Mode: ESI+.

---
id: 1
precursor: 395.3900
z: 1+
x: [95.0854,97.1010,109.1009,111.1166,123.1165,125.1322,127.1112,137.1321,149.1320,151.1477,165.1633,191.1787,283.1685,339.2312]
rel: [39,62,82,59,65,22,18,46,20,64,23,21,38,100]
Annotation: Ion C26H51O2+, likely [M+H]+ of C26H50O2; structure open. Confidence 0.80. Elutes at 34.7 min.
Peak formulas, by exact mass: 95.0854 = C7H11+; 97.1010 = C7H13+; 109.1009 = C8H13+; 111.1166 = C8H15+; 123.1165 = C9H15+; 125.1322 = C9H17+; 127.1112 = C8H15O+; 137.1321 = C10H17+; 149.1320 = C11H17+; 151.1477 = C11H19+; 165.1633 = C12H21+; 191.1787 = C14H23+

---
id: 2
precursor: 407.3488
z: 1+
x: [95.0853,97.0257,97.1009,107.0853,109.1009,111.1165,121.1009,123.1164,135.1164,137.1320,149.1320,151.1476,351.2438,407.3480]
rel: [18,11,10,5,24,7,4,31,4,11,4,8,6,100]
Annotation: Best ion formula, uncertain: C24H48NaO3+. Confidence 0.74. Elutes at 34.7 min.
Peak formulas, by exact mass: 95.0853 = C7H11+; 97.0257 = C3H6NaO2+; 97.1009 = C7H13+; 107.0853 = C8H11+; 109.1009 = C8H13+; 111.1165 = C8H15+; 121.1009 = C9H13+; 123.1164 = C9H15+; 135.1164 = C10H15+; 137.1320 = C10H17+; 149.1320 = C11H17+; 151.1476 = C11H19+; 407.3480 = C24H48NaO3+ precursor

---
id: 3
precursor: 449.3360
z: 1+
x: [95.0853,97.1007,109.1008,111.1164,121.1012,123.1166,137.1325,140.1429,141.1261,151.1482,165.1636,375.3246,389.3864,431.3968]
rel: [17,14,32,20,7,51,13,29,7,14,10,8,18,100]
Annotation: Fragments with one fitting formula: 165.1636 C12H21+, 151.1482 C11H19+, 140.1429 C9H18N+, 137.1325 C10H17+, 123.1166 C9H15+, 121.1012 C9H13+, 111.1164 C8H15+, 109.1008 C8H13+, 97.1007 C7H13+, 95.0853 C7H11+. Formula: undetermined. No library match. Elutes at 34.8 min.

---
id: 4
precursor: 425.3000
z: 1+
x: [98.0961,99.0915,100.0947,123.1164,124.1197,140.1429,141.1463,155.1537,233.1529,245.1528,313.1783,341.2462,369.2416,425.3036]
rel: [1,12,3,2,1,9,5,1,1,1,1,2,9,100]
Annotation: Fragments with one fitting formula: 155.1537 C9H19N2+, 140.1429 C9H18N+, 123.1164 C9H15+, 99.0915 C5H11N2+, 98.0961 C6H12N+. Formula: undetermined. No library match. Elutes at 34.8 min.

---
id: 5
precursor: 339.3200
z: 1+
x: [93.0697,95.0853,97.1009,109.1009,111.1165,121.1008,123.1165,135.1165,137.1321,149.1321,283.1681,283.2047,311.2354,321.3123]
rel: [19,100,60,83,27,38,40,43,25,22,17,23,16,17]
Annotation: Fragments with one fitting formula: 137.1321 C10H17+, 135.1165 C10H15+, 123.1165 C9H15+, 121.1008 C9H13+, 111.1165 C8H15+, 109.1009 C8H13+, 97.1009 C7H13+, 95.0853 C7H11+, 93.0697 C7H9+. Formula: undetermined. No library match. Elutes at 34.9 min.

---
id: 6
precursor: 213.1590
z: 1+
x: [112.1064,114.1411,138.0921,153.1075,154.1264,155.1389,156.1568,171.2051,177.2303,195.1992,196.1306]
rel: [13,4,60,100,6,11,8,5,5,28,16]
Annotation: Best ion formula, uncertain: C11H21N2O2+. Some main peaks are unassigned, so the spectrum may be mixed. Elutes at 34.9 min.

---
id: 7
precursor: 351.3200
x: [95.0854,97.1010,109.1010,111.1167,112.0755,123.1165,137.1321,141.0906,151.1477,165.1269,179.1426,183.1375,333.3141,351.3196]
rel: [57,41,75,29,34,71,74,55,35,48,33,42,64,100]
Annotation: Fragments with one fitting formula: 151.1477 C11H19+, 137.1321 C10H17+, 123.1165 C9H15+, 111.1167 C8H15+, 109.1010 C8H13+, 97.1010 C7H13+, 95.0854 C7H11+. Formula: undetermined. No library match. Elutes at 35.1 min.

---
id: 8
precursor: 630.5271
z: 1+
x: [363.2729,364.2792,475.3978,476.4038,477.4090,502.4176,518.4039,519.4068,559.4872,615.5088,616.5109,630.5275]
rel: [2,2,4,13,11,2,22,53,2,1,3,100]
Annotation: Reads as inorganic or metal-containing ion. A better scan would help confirm this. Confidence 0.78. Elutes at 35.2 min.

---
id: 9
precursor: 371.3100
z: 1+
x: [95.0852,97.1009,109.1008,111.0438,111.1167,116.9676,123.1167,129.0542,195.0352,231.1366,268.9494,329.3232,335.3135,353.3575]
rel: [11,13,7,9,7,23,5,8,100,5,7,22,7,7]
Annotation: Fragments with one fitting formula: 111.1167 C8H15+, 109.1008 C8H13+, 97.1009 C7H13+, 95.0852 C7H11+. Formula: undetermined. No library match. Elutes at 35.3 min.

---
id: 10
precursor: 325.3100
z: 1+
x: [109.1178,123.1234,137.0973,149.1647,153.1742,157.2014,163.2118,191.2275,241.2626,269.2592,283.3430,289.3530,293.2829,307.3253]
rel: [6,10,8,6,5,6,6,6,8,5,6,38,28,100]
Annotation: The ion is C21H41O2+. A better scan would help confirm this. Some main peaks are unassigned, so the spectrum may be mixed. Elutes at 35.3 min.

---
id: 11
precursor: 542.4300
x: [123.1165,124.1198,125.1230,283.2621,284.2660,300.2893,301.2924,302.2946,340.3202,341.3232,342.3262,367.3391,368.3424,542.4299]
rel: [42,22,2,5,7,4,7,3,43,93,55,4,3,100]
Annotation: Best ion formula, uncertain: C31H58NO6+. The selected precursor is its M+2 isotope peak. Confidence 0.68. Elutes at 35.4 min.

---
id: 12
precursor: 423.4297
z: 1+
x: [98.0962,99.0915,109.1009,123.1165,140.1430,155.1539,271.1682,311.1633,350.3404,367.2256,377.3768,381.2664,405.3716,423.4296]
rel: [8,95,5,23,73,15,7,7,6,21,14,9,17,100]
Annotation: Tentatively N-(2,2,6,6-tetramethylpiperidin-4-yl)octadecanamide, CCCCCCCCCCCCCCCCCC(=O)NC1CC(C)(C)NC(C)(C)C1 or a related isomer (C27H54N2O, [M+H]+). Confidence 0.63. Elutes at 35.5 min.
Structure candidates for C27H54N2O [M+H]+, most likely first: 63% N-(2,2,6,6-tetramethylpiperidin-4-yl)octadecanamide, CCCCCCCCCCCCCCCCCC(=O)NC1CC(C)(C)NC(C)(C)C1; 37% none of these
Peak formulas, by exact mass: 98.0962 = C6H12N+; 99.0915 = C5H11N2+; 109.1009 = C8H13+; 123.1165 = C9H15+; 140.1430 = C9H18N+; 155.1539 = C9H19N2+; 350.3404 = C23H44NO+ (loss of C4H11N); 377.3768 = C26H49O+ (loss of CH6N2); 423.4296 = C27H55N2O+ precursor

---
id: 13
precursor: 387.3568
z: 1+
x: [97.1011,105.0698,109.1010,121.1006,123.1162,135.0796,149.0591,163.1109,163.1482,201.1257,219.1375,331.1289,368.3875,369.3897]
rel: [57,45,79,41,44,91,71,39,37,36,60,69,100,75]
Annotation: Fragments with one fitting formula: 163.1482 C12H19+, 123.1162 C9H15+, 121.1006 C9H13+, 109.1010 C8H13+, 105.0698 C8H9+, 97.1011 C7H13+. Formula: undetermined. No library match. Elutes at 35.5 min.

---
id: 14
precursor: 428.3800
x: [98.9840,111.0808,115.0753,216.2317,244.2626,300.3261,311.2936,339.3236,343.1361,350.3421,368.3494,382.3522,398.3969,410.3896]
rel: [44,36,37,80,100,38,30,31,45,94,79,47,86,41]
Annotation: Fragments with one fitting formula: 111.0808 C7H11O+. Formula: undetermined. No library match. Elutes at 35.5 min.

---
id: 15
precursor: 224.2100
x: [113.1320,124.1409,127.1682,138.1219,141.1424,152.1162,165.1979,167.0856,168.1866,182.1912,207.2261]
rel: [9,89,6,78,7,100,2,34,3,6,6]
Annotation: Best ion formula, uncertain: C13H26N3+. A better scan would help confirm this. Some main peaks are unassigned, so the spectrum may be mixed. Elutes at 35.6 min.

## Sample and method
Organism: Homo sapiens
Mass spectrometer: LTQ Orbitrap Velos
Sample: treatment: mock infection; time: 36 h; material: primary human airway epithelial cells; method: lipidomics LC-MS/MS positive mode, HSS T3 column, LTQ Orbitrap Velos
Title: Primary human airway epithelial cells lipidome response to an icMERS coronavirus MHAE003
